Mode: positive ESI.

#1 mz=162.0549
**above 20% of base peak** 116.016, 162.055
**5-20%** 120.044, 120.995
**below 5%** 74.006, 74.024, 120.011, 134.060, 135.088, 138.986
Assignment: Ion formula probably C9H8NO2+. RT 8.0 min.

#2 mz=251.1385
**above 20% of base peak** 105.033 [C7H5O+ benzoyl], 188.107 [C12H14NO+], 251.139 [precursor]
**5-20%** 84.081 [C5H10N+], 205.134 [C12H17N2O+]
Assignment: [M+H]+ of C13H18N2O3, probably 2-amino-6-(phenylformamido)hexanoic acid, NC(CCCCNC(=O)c1ccccc1)C(=O)O. Class: Carboxylic acids and derivatives. RT 8.3 min.
Ranked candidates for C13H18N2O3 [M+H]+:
  2-amino-6-(phenylformamido)hexanoic acid, NC(CCCCNC(=O)c1ccccc1)C(=O)O: 75%
  not listed: 25%

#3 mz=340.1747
**above 20% of base peak** 85.028 [C4H5O2+], 137.060 [C8H9O2+], 179.070 [C10H11O3+], 340.175 [precursor]
**5-20%** 60.081 [C3H10N+], 145.050 [C6H9O4+], 164.070 [C9H10NO2+], 281.101 [C14H17O6+]
**below 5%** 144.102 [C7H14NO2+], 322.129
Assignment: Ion C17H26NO6+, likely [M+H]+ of C17H25NO6; structure open. Class: Fatty Acyls. RT 9.0 min.
Ranked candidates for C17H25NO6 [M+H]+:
  COc1cc(CCC(=O)OC(CC(=O)[O-])C[N+](C)(C)C)ccc1O (in silico): 16%
  not listed: 84%

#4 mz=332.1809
**above 20% of base peak** 72.081 [C4H10N+], 187.108 [C8H15N2O3+], 215.103 [C9H15N2O4+]
**5-20%** 118.086 [C5H12NO2+]
**below 5%** 141.102, 252.099, 286.126
Assignment: Tentatively Asp-Val-Val, CC(C)C(NC(=O)C(NC(=O)C(N)CC(=O)O)C(C)C)C(=O)O or a related isomer (C14H25N3O6, [M+H]+). RT 8.3 min.
Ranked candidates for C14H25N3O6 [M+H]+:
  Asp-Val-Val, CC(C)C(NC(=O)C(NC(=O)C(N)CC(=O)O)C(C)C)C(=O)O: 15%
  Val-Asp-Val, CC(C)C(N)C(=O)NC(CC(=O)O)C(=O)NC(C(=O)O)C(C)C: 3%
  not listed: 82%

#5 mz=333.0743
**above 20% of base peak** 141.012 [C5H5N2OS+], 169.007 [C6H5N2O2S+], 201.033 [C7H9N2O3S+]
**below 5%** 115.039, 270.940
Assignment: Ion formula probably C12H17N2O7S+. RT 8.1 min.
Ranked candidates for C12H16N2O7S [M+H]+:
  COC(=O)Cc1cn(C2OC(CO)C(O)C2O)c(=S)[nH]c1=O: 37%
  COC(=O)Cc1cn(C2OC(CO)C(O)C2O)c(=O)[nH]c1=S: 4%
  COC(C=O)c1cn(C2OC(CO)C(O)C2O)c(=S)[nH]c1=O: 3%
  not listed: 56%

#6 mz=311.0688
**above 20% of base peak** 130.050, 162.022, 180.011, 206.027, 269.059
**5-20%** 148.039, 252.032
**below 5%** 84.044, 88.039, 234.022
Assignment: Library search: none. Candidate ion formulas, none certain: C13H15N2O5S+ (100% of fragment height). If right, neutral C13H14N2O5S, [M+H]+. If C13H15N2O5S+: fragment formulas: 269.059 C11H13N2O4S+, 252.032 C11H10NO4S+, 206.027 C10H8NO2S+, 180.011 C8H6NO2S+, 162.022 C5H8NO3S+, 148.039 C8H6NO2+, 130.050 C5H8NO3+, 88.039 C3H6NO2+, 84.044 C4H6NO+. Mass differences fit C2H2O to 269.059. RT 8.4 min.

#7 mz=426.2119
**above 20% of base peak** 58.065 [C3H8N+], 426.212 [precursor]
**5-20%** 250.180 [C15H24NO2+]
Assignment: Tentatively O-Desmethyltramadol glucuronide, CN(C)CC1CCCCC1(O)c1cccc(OC2OC(C(=O)O)C(O)C(O)C2O)c1 or a related isomer (C21H31NO8, [M+H]+). Class: Organooxygen compounds. RT 8.0 min.
Ranked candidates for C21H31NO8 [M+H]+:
  O-Desmethyltramadol glucuronide, CN(C)CC1CCCCC1(O)c1cccc(OC2OC(C(=O)O)C(O)C(O)C2O)c1: 51%
  CN(C)CC1CCCCC1(OC1OC(C(=O)O)C(O)C(O)C1O)c1cccc(O)c1: 11%
  not listed: 38%

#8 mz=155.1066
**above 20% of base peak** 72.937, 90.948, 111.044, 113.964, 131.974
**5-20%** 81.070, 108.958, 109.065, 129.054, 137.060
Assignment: Ion C9H15O2+, likely [M+H]+ of C9H14O2; structure open. Much of the strong signal is not assigned to this ion. RT 8.8 min.

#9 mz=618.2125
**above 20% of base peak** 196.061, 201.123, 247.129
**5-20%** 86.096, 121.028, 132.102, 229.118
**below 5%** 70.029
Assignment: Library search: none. Candidate ion formulas, none certain: C25H36N3O15+ (100% of fragment height). Low-mass fragments fit 132.102 C6H14NO2+, 86.096 C5H12N+. RT 8.1 min.

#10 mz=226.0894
**above 20% of base peak** 121.028 [C7H5O2+], 226.089 [precursor]
**5-20%** 81.034 [C5H5O+], 88.039 [C3H6NO2+], 183.048 [C9H11O2S+], 203.023, 208.061, 208.094, 208.112, 221.033
Assignment: Ion formula probably C11H16NO2S+. RT 8.0 min.

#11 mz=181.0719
**above 20% of base peak** 181.072 [precursor]
**5-20%** 124.051 [C5H6N3O+]
**below 5%** 142.061 [C5H8N3O2+], 152.099
Assignment: Tentatively Theophylline, Cn1c(=O)c2[nH]cnc2n(C)c1=O or a related isomer (C7H8N4O2, [M+H]+). RT 8.1 min.
Ranked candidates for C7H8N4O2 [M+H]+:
  Theophylline, Cn1c(=O)c2[nH]cnc2n(C)c1=O: 48%
  Paraxanthine, Cn1c(O)nc2ncn(C)c2c1=O: 13%
  Cn1c2ncnc-2c(O)n(C)c1=O: 9%
  not listed: 30%

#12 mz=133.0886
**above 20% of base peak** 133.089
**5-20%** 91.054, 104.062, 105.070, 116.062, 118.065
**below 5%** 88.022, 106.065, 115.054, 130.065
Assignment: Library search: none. Formula: undetermined. Mass differences fit NH3 to 116.062. Low-mass fragments fit 118.065 C8H8N+, 106.065 C7H8N+, 105.070 C8H9+, 91.054 C7H7+. Commonly read as 91.054 (benzyl or tropylium), though other structures fit. RT 8.3 min.

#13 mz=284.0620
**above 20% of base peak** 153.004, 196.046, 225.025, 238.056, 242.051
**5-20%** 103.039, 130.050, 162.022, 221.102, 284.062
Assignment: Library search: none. Candidate ion formulas, none certain: C9H18NO5S2+ (94% of fragment height). Mass differences fit C2H2O to 242.051, CH2O2 to 238.056. RT 8.2 min.

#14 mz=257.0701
**above 20% of base peak** 181.072 [C7H9N4O2+], 194.080 [C8H10N4O2+•], 226.069, 227.060 [C8H11N4O2S+], 257.070 [precursor]
**5-20%** 169.072 [C6H9N4O2+], 170.080 [C6H10N4O2+•], 193.072 [C8H9N4O2+], 196.059, 211.083 [C8H11N4O3+]
Assignment: [M+H]+ of C9H12N4O3S, probably 1,3-dimethyl-7-(methylsulfinylmethyl)purine-2,6-dione, Cn1c(=O)c2c(ncn2C[S+](C)[O-])n(C)c1=O. Class: Imidazopyrimidines. RT 8.1 min.
Ranked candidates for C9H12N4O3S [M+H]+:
  1,3-dimethyl-7-(methylsulfinylmethyl)purine-2,6-dione, Cn1c(=O)c2c(ncn2C[S+](C)[O-])n(C)c1=O: 73%
  not listed: 27%

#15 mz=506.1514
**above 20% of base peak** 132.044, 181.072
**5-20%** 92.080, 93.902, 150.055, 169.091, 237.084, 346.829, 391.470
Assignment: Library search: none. Formula: undetermined. RT 8.0 min.

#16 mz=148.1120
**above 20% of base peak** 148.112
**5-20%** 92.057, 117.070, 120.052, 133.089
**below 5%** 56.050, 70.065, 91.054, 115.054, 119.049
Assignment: Ion formula C10H14N+; adduct and structure open. RT 8.4 min.

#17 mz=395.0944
**above 20% of base peak** 199.021 [C6H8NaO6+], 219.063 [C10H12NaO4+], 395.095 [precursor]
**5-20%** 181.011 [C6H6NaO5+]
Assignment: Ion C16H20NaO10+, likely [M+Na]+ of C16H20O10; structure open. RT 8.6 min.
Ranked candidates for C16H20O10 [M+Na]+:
  O=C(OCC(O)COC1OC(C(=O)O)C(O)C(O)C1O)c1ccccc1: 12%
  not listed: 88%

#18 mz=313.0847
**above 20% of base peak** 182.027 [C8H8NO2S+], 208.043 [C10H10NO2S+], 271.074 [C11H15N2O4S+]
**5-20%** 140.016 [C6H6NOS+], 166.032 [C8H8NOS+], 225.069 [C10H13N2O2S+], 253.064 [C11H13N2O3S+], 254.048 [C11H12NO4S+], 295.075 [C13H15N2O4S+], 313.085 [precursor]
Assignment: [M+H]+ of C13H16N2O5S, probably Acetaminophen mercapturate, CC(=O)Nc1ccc(O)c(SCC(NC(C)=O)C(=O)O)c1. Class: Carboxylic acids and derivatives. RT 8.5 min.
Ranked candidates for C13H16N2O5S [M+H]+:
  Acetaminophen mercapturate, CC(=O)Nc1ccc(O)c(SCC(NC(C)=O)C(=O)O)c1: 75%
  not listed: 25%

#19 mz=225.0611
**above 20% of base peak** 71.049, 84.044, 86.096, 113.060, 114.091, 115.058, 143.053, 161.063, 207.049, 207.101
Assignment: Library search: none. Formula: undetermined. Low-mass fragments fit 84.044 C4H6NO+. Commonly read as 84.044 (glutamate or glutamine fragment), though other structures fit. RT 9.1 min.

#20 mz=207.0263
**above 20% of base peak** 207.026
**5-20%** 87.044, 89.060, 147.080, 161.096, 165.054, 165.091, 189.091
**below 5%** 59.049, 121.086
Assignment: Ion formula C8H8NaO5+; adduct and structure open. This ion alone may not settle the call. RT 9.0 min.

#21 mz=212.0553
**above 20% of base peak** 137.023 [C7H5O3+]
**5-20%** 161.064, 183.078
**below 5%** 139.051, 149.060, 155.035, 166.086, 195.065, 212.057 [precursor]
Assignment: Ion formula probably C9H10NO5+. RT 8.8 min.

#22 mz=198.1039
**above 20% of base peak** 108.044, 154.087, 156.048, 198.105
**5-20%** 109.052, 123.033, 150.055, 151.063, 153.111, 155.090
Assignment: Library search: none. Formula: undetermined. RT 8.2 min.

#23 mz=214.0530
**above 20% of base peak** 154.032 [C7H8NOS+], 196.043 [C9H10NO2S+], 214.053 [precursor]
**5-20%** 108.044 [C6H6NO+], 110.060 [C6H8NO+], 141.000 [C6H5O2S+]
**below 5%** 139.008, 158.027 [C6H8NO2S+], 168.102, 196.097
Assignment: [M+H]+ of C9H11NO3S; best candidate, uncertain: N-(4-hydroxy-3-methylsulfinylphenyl)acetamide, CC(=O)Nc1ccc(O)c(S(C)=O)c1. RT 8.0 min.
Ranked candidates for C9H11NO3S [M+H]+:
  N-(4-hydroxy-3-methylsulfinylphenyl)acetamide, CC(=O)Nc1ccc(O)c(S(C)=O)c1: 66%
  not listed: 34%

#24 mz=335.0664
**above 20% of base peak** 206.025 [C8H9NNaO2S+], 335.067 [precursor]
**5-20%** 152.032 [C5H7NNaO3+], 204.009 [C8H7NNaO2S+], 247.051 [C10H12N2NaO2S+], 248.035 [C10H11NNaO3S+], 293.056 [C11H14N2NaO4S+]
**below 5%** 276.029, 317.056 [C13H14N2NaO4S+]
Assignment: [M+Na]+ of C13H16N2O5S, probably Acetaminophen mercapturate, CC(=O)Nc1ccc(O)c(SCC(NC(C)=O)C(=O)O)c1. Class: Carboxylic acids and derivatives. RT 8.5 min.
Ranked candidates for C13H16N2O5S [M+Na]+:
  Acetaminophen mercapturate, CC(=O)Nc1ccc(O)c(SCC(NC(C)=O)C(=O)O)c1: 73%
  not listed: 27%

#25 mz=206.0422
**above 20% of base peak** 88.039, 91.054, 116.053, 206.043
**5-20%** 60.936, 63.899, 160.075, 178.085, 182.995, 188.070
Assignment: Ion formula C8H9NNaO4+; adduct and structure open. This ion alone may not settle the call. RT 9.1 min.

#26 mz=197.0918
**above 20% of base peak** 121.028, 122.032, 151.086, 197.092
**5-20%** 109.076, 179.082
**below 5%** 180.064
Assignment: Ion formula C9H13N2O3+; adduct and structure open. RT 8.2 min.

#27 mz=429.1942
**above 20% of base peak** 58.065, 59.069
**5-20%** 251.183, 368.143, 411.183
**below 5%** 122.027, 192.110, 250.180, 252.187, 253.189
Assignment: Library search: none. Formula: undetermined. Mass differences fit H2O to 411.183. Low-mass fragments fit 58.065 C3H8N+. RT 8.0 min.

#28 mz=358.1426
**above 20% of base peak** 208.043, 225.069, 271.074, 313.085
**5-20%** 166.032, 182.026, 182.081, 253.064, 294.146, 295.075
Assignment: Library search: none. Candidate ion formulas, none certain: C15H24N3O5S+ (94% of fragment height). Mass differences fit C2H7N to 313.085. RT 8.6 min.

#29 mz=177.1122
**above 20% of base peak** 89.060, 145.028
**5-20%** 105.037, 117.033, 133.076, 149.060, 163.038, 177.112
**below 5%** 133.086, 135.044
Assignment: Ion formula C8H17O4+; adduct and structure open. RT 8.4 min.

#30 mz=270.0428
**above 20% of base peak** 140.016 [C6H6NOS+], 182.027 [C8H8NO2S+], 208.043 [C10H10NO2S+], 270.043 [precursor]
**5-20%** 154.032 [C7H8NOS+], 166.032 [C8H8NOS+], 192.011 [C9H6NO2S+], 196.043 [C9H10NO2S+], 224.037 [C10H10NO3S+], 252.032 [C11H10NO4S+]
Assignment: [M+H]+ of C11H11NO5S; best candidate, uncertain: 3-(5-acetamido-2-hydroxyphenyl)sulfanyl-2-oxopropanoic acid, CC(=O)Nc1ccc(O)c(SCC(=O)C(=O)O)c1. Class: Benzene and substituted derivatives. RT 8.3 min.
Ranked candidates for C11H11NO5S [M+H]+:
  3-(5-acetamido-2-hydroxyphenyl)sulfanyl-2-oxopropanoic acid, CC(=O)Nc1ccc(O)c(SCC(=O)C(=O)O)c1: 52%
  not listed: 48%

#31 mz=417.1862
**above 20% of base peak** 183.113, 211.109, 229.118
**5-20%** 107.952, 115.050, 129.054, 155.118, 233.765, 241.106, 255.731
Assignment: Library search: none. Formula: undetermined. Low-mass fragments fit 155.118 C8H15N2O+, 129.054 C6H9O3+, 115.050 C4H7N2O2+. RT 8.4 min.

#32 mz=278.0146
**above 20% of base peak** 108.044 [C6H6NO+], 156.048 [C7H10NOS+], 198.058 [C9H12NO2S+]
**5-20%** 150.055 [C8H8NO2+]
**below 5%** 109.052, 151.063, 278.015 [precursor]
Assignment: [M+H]+ of C9H11NO5S2; best candidate, uncertain: 3-(methylthio)acetaminophen sulfate, CSc1cc(NC(C)=O)ccc1OS(=O)(=O)O. Class: Organic sulfuric acids and derivatives. RT 8.6 min.
Ranked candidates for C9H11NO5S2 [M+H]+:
  3-(methylthio)acetaminophen sulfate, CSc1cc(NC(C)=O)ccc1OS(=O)(=O)O: 58%
  not listed: 42%

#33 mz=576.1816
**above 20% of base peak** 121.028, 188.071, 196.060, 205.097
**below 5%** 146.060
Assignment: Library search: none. Candidate ion formulas, none certain: C26H30N3O12+ (100% of fragment height). RT 8.1 min.

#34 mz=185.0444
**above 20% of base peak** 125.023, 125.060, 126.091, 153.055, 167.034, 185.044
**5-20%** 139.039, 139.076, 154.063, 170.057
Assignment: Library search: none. Formula: undetermined. Mass differences fit H2O to 167.034, CH2O2 to 139.039, C2H4O2 to 125.023. Low-mass fragments fit 153.055 C8H9O3+, 139.039 C7H7O3+, 125.060 C7H9O2+, 125.023 C6H5O3+. RT 9.0 min.

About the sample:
Sample origin: Homo sapiens
Sample metadata: method: LC-MS/MS positive, data-dependent MS2 setting IE0; material: urine; treatment: nonsmokers
Project: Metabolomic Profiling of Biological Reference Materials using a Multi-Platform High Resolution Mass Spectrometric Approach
Tags: Metabolomics, Biofluid
